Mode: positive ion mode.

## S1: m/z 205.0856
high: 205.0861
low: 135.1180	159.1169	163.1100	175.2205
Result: Best ion formula, uncertain: C12H13O3+. A better scan would help confirm this. Elutes at 5.2 min.

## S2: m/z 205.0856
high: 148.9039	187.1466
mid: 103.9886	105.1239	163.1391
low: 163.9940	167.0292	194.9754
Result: Best ion formula, uncertain: C12H13O3+. A better scan would help confirm this. Some main peaks are unassigned, so the spectrum may be mixed. Elutes at 5.3 min.

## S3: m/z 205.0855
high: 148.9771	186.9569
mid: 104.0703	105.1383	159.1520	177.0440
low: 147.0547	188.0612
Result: Best ion formula, uncertain: C12H13O3+. A better scan would help confirm this. Some main peaks are unassigned, so the spectrum may be mixed. Elutes at 5.5 min.

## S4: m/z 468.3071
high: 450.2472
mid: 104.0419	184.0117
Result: Best ion formula, uncertain: C22H47NO7P+. A better scan would help confirm this. Some main peaks are unassigned, so the spectrum may be mixed. Elutes at 6.2 min.

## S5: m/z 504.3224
high: 375.1716 [C21H28O4P+]	431.2337 [C25H36O4P+]
mid: 487.2968 [C29H44O4P+]
low: 319.1087 [C17H20O4P+]
Result: Best ion formula, uncertain: C29H47NO4P+. Elutes at 5.6 min.
Ranked candidates for C29H43O4P [M+NH4]+: CC(C)(C)c1cc2c(c(C(C)(C)C)c1)OP(=O)(O)Oc1c(cc(C(C)(C)C)cc1C(C)(C)C)C2: 0.47 | not listed: 0.53

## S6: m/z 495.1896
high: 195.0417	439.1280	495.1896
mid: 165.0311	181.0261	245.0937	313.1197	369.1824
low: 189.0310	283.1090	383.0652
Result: Neutral losses: C4H8 to 439.1280. Tentative formulas, best first: C21H37O9P2+ (score 0.86, explains 100%). Top candidate: [M+H]+ of C21H36O9P2. Under C21H37O9P2+: peaks explained: 439.1280 C17H29O9P2+, 383.0652 C13H21O9P2+, 369.1824 C19H30O5P+, 313.1197 C15H22O5P+, 283.1090 C14H20O4P+, 245.0937 C11H18O4P+, 195.0417 C6H12O5P+, 189.0310 C7H10O4P+, 181.0261 C5H10O5P+, 165.0311 C5H10O4P+. Elutes at 5.1 min.

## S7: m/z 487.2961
high: 375.1719 [C21H28O4P+]
mid: 319.1090 [C17H20O4P+]	431.2343 [C25H36O4P+]
Result: [M+H]+ of C29H43O4P; best candidate, uncertain: CC(C)(C)c1cc2c(c(C(C)(C)C)c1)OP(=O)(O)Oc1c(cc(C(C)(C)C)cc1C(C)(C)C)C2. Class: Organic phosphoric acids and derivatives. Elutes at 5.4 min.
Ranked candidates for C29H43O4P [M+H]+: CC(C)(C)c1cc2c(c(C(C)(C)C)c1)OP(=O)(O)Oc1c(cc(C(C)(C)C)cc1C(C)(C)C)C2: 0.53 | CC(C)(C)c1ccc2c(C(C)(C)C)c1Cc1c(C(C)(C)C)ccc(c1C(C)(C)C)OP(=O)(O)O2: 0.04 | COP1(=O)Oc2c(cc(C(C)(C)C)cc2C(C)(C)C)-c2cc(C(C)(C)C)cc(C(C)(C)C)c2O1: 0.04 | CC(C)(C)c1cc2c(c(C(C)(C)C)c1)Cc1c(cc(C(C)(C)C)cc1C(C)(C)C)OP(=O)(O)O2: 0.04 | not listed: 0.35

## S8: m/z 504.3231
high: 375.1720 [C21H28O4P+]	431.2342 [C25H36O4P+]
mid: 487.2972 [C29H44O4P+]
low: 319.1085 [C17H20O4P+]
Result: Best ion formula, uncertain: C29H47NO4P+. Elutes at 5.2 min.
Ranked candidates for C29H43O4P [M+NH4]+: CC(C)(C)c1cc2c(c(C(C)(C)C)c1)OP(=O)(O)Oc1c(cc(C(C)(C)C)cc1C(C)(C)C)C2: 0.47 | not listed: 0.53

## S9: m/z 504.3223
high: 375.1716 [C21H28O4P+]	431.2337 [C25H36O4P+]
mid: 487.2964 [C29H44O4P+]
low: 319.1090 [C17H20O4P+]
Result: Best ion formula, uncertain: C29H47NO4P+. Elutes at 6.1 min.
Ranked candidates for C29H43O4P [M+NH4]+: CC(C)(C)c1cc2c(c(C(C)(C)C)c1)OP(=O)(O)Oc1c(cc(C(C)(C)C)cc1C(C)(C)C)C2: 0.47 | not listed: 0.53

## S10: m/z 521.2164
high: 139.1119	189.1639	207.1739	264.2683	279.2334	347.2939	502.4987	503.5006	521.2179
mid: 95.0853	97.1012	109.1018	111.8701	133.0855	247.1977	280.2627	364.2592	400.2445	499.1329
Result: Fragments with one fitting formula: 139.1119 C9H15O+, 133.0855 C6H13O3+, 97.1012 C7H13+, 95.0853 C7H11+. Elutes at 4.9 min.

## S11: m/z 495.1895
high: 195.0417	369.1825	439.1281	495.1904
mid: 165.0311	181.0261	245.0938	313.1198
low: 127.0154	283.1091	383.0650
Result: Neutral losses: C4H8 to 439.1281. Tentative formulas, best first: C21H37O9P2+ (score 0.84, explains 100%). Top candidate: [M+H]+ of C21H36O9P2. Under C21H37O9P2+: fragments: 439.1281 C17H29O9P2+, 383.0650 C13H21O9P2+, 369.1825 C19H30O5P+, 313.1198 C15H22O5P+, 283.1091 C14H20O4P+, 245.0938 C11H18O4P+, 195.0417 C6H12O5P+, 181.0261 C5H10O5P+, 165.0311 C5H10O4P+, 127.0154 C2H8O4P+. Elutes at 4.9 min.

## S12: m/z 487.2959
high: 375.1716 [C21H28O4P+]
mid: 319.1089 [C17H20O4P+]	431.2339 [C25H36O4P+]
Result: [M+H]+ of C29H43O4P; best candidate, uncertain: CC(C)(C)c1cc2c(c(C(C)(C)C)c1)OP(=O)(O)Oc1c(cc(C(C)(C)C)cc1C(C)(C)C)C2. Class: Organic phosphoric acids and derivatives. Elutes at 6.1 min.
Ranked candidates for C29H43O4P [M+H]+: CC(C)(C)c1cc2c(c(C(C)(C)C)c1)OP(=O)(O)Oc1c(cc(C(C)(C)C)cc1C(C)(C)C)C2: 0.53 | CC(C)(C)c1ccc2c(C(C)(C)C)c1Cc1c(C(C)(C)C)ccc(c1C(C)(C)C)OP(=O)(O)O2: 0.04 | COP1(=O)Oc2c(cc(C(C)(C)C)cc2C(C)(C)C)-c2cc(C(C)(C)C)cc(C(C)(C)C)c2O1: 0.04 | CC(C)(C)c1cc2c(c(C(C)(C)C)c1)Cc1c(cc(C(C)(C)C)cc1C(C)(C)C)OP(=O)(O)O2: 0.04 | not listed: 0.35

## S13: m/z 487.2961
high: 375.1719 [C21H28O4P+]
mid: 319.1091 [C17H20O4P+]	431.2342 [C25H36O4P+]
Result: [M+H]+ of C29H43O4P; best candidate, uncertain: CC(C)(C)c1cc2c(c(C(C)(C)C)c1)OP(=O)(O)Oc1c(cc(C(C)(C)C)cc1C(C)(C)C)C2. Class: Organic phosphoric acids and derivatives. Elutes at 5.8 min.
Ranked candidates for C29H43O4P [M+H]+: CC(C)(C)c1cc2c(c(C(C)(C)C)c1)OP(=O)(O)Oc1c(cc(C(C)(C)C)cc1C(C)(C)C)C2: 0.53 | CC(C)(C)c1ccc2c(C(C)(C)C)c1Cc1c(C(C)(C)C)ccc(c1C(C)(C)C)OP(=O)(O)O2: 0.04 | COP1(=O)Oc2c(cc(C(C)(C)C)cc2C(C)(C)C)-c2cc(C(C)(C)C)cc(C(C)(C)C)c2O1: 0.04 | CC(C)(C)c1cc2c(c(C(C)(C)C)c1)Cc1c(cc(C(C)(C)C)cc1C(C)(C)C)OP(=O)(O)O2: 0.04 | not listed: 0.35

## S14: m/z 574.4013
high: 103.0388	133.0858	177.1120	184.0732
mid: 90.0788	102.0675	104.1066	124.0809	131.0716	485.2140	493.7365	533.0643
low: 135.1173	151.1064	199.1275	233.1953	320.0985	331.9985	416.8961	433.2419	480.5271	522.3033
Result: Fragments with one fitting formula: 133.0858 C6H13O3+, 104.1066 C5H14NO+, 103.0388 C4H7O3+. Elutes at 5.3 min.

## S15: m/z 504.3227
high: 375.1718 [C21H28O4P+]	431.2340 [C25H36O4P+]
mid: 487.2969 [C29H44O4P+]
low: 319.1096 [C17H20O4P+]
Result: Best ion formula, uncertain: C29H47NO4P+. Elutes at 5.8 min.
Ranked candidates for C29H43O4P [M+NH4]+: CC(C)(C)c1cc2c(c(C(C)(C)C)c1)OP(=O)(O)Oc1c(cc(C(C)(C)C)cc1C(C)(C)C)C2: 0.47 | not listed: 0.53

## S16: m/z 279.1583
high: 149.0231 [C8H5O3+]
Result: [M+H]+ of C16H22O4; a weak lead is Dibutyl phthalate, CCCCOC(=O)c1ccccc1C(=O)OCCCC or something close to it. Class: Benzene and substituted derivatives. Elutes at 6.1 min.
Ranked candidates for C16H22O4 [M+H]+: Dibutyl phthalate, CCCCOC(=O)c1ccccc1C(=O)OCCCC: 0.52 | Diisobutyl phthalate, CC(C)COC(=O)c1ccccc1C(=O)OCC(C)C: 0.07 | MEHP, CCCCC(CC)COC(=O)c1ccccc1C(=O)O: 0.05 | not listed: 0.36

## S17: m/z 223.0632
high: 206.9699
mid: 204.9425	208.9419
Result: Likely siloxane background ion. A better scan would help confirm this. Elutes at 5.3 min.

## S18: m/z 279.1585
high: 149.0232 [C8H5O3+]
Result: [M+H]+ of C16H22O4; a weak lead is Dibutyl phthalate, CCCCOC(=O)c1ccccc1C(=O)OCCCC or something close to it. Class: Benzene and substituted derivatives. Elutes at 5.0 min.
Ranked candidates for C16H22O4 [M+H]+: Dibutyl phthalate, CCCCOC(=O)c1ccccc1C(=O)OCCCC: 0.52 | Diisobutyl phthalate, CC(C)COC(=O)c1ccccc1C(=O)OCC(C)C: 0.07 | MEHP, CCCCC(CC)COC(=O)c1ccccc1C(=O)O: 0.05 | not listed: 0.36

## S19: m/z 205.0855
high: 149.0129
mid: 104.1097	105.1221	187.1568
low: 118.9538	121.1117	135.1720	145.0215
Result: Best ion formula, uncertain: C12H13O3+. A better scan would help confirm this. Some main peaks are unassigned, so the spectrum may be mixed. Elutes at 5.1 min.

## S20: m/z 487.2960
high: 375.1718 [C21H28O4P+]
mid: 319.1088 [C17H20O4P+]	431.2339 [C25H36O4P+]
Result: [M+H]+ of C29H43O4P; best candidate, uncertain: CC(C)(C)c1cc2c(c(C(C)(C)C)c1)OP(=O)(O)Oc1c(cc(C(C)(C)C)cc1C(C)(C)C)C2. Class: Organic phosphoric acids and derivatives. Elutes at 5.6 min.
Ranked candidates for C29H43O4P [M+H]+: CC(C)(C)c1cc2c(c(C(C)(C)C)c1)OP(=O)(O)Oc1c(cc(C(C)(C)C)cc1C(C)(C)C)C2: 0.54 | CC(C)(C)c1ccc2c(C(C)(C)C)c1Cc1c(C(C)(C)C)ccc(c1C(C)(C)C)OP(=O)(O)O2: 0.04 | COP1(=O)Oc2c(cc(C(C)(C)C)cc2C(C)(C)C)-c2cc(C(C)(C)C)cc(C(C)(C)C)c2O1: 0.04 | CC(C)(C)c1cc2c(c(C(C)(C)C)c1)Cc1c(cc(C(C)(C)C)cc1C(C)(C)C)OP(=O)(O)O2: 0.04 | not listed: 0.34

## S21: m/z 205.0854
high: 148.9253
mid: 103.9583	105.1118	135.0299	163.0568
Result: Best ion formula, uncertain: C12H13O3+. A better scan would help confirm this. Some main peaks are unassigned, so the spectrum may be mixed. Elutes at 5.9 min.

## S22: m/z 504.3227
high: 375.1717 [C21H28O4P+]	431.2339 [C25H36O4P+]
mid: 487.2968 [C29H44O4P+]
low: 319.1089 [C17H20O4P+]
Result: Best ion formula, uncertain: C29H47NO4P+. Elutes at 5.1 min.
Ranked candidates for C29H43O4P [M+NH4]+: CC(C)(C)c1cc2c(c(C(C)(C)C)c1)OP(=O)(O)Oc1c(cc(C(C)(C)C)cc1C(C)(C)C)C2: 0.47 | not listed: 0.53

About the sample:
Mass spectrometer: LTQ Velos ETD
Study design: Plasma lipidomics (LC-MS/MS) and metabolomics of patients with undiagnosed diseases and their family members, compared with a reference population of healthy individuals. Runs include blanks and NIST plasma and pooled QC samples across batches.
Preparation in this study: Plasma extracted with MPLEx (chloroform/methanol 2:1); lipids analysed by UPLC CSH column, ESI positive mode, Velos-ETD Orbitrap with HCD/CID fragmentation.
Method: LC-MS/MS lipidomics, positive mode
Run type: pooled QC
Data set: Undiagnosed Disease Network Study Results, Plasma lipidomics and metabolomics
